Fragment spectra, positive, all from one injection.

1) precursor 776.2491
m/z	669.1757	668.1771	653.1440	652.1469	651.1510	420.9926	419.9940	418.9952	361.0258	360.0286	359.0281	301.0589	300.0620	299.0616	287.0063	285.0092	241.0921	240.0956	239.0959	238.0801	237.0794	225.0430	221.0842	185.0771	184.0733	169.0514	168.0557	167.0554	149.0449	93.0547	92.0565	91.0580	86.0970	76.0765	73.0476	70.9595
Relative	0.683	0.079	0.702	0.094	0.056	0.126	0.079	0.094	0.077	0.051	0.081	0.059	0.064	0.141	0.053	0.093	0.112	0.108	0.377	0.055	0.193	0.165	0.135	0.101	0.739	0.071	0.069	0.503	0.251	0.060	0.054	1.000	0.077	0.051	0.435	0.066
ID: By mass alone: 169.0514 C9H5N4+, 168.0557 C10H6N3+, 93.0547 C3H9O3+, 86.0970 C5H12N+, 76.0765 C3H10NO+. No formula scored well. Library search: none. Retention 18.7 min.

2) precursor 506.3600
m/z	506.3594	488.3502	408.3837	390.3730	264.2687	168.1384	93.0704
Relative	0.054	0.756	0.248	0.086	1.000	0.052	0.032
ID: Probably CerP 26:1;O2, C26H52NO6P, as [M+H]+. (p = 0.81). Retention 18.6 min.
Peaks: 168.1384 = C10H18NO+; 264.2687 = C18H34N+; 408.3837 = C26H50NO2+ loss of H3PO4; 488.3502 = C26H51NO5P+ loss of H2O; 506.3594 = precursor

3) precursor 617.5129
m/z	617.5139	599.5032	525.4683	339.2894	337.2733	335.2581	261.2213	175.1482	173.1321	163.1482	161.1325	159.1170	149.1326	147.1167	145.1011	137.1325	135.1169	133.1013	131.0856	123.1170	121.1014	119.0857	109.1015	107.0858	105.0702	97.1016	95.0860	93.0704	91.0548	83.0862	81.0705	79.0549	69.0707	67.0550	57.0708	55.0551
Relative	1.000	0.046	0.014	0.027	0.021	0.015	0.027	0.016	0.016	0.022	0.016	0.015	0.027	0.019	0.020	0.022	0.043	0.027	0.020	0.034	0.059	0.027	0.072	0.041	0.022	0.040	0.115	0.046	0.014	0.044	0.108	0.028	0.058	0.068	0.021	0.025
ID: Ion formula probably C39H69O5+. (p = 0.70). Retention 18.7 min.
Peaks: 55.0551 = C4H7+; 57.0708 = C4H9+; 67.0550 = C5H7+; 69.0707 = C5H9+; 79.0549 = C6H7+; 81.0705 = C6H9+; 83.0862 = C6H11+; 91.0548 = C7H7+; 93.0704 = C7H9+; 95.0860 = C7H11+; 97.1016 = C7H13+; 105.0702 = C8H9+; 107.0858 = C8H11+; 109.1015 = C8H13+; 119.0857 = C9H11+; 121.1014 = C9H13+; 123.1170 = C9H15+; 131.0856 = C10H11+; 133.1013 = C10H13+; 135.1169 = C10H15+; 137.1325 = C10H17+; 145.1011 = C11H13+; 147.1167 = C11H15+; 149.1326 = C11H17+; 159.1170 = C12H15+; 161.1325 = C12H17+; 163.1482 = C12H19+; 175.1482 = C13H19+; 339.2894 = C21H39O3+; 525.4683 = C36H61O2+ loss of C3H8O3; 617.5139 = precursor

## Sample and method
Acquired on: Q Exactive
This injection: method: reverse phase LC, Q Exactive, positive mode; run type: standard; material: lipid standard mix
Title: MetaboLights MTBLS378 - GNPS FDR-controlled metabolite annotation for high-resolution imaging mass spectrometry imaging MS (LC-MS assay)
Keywords: GNPS Metabolomics MetaboLights
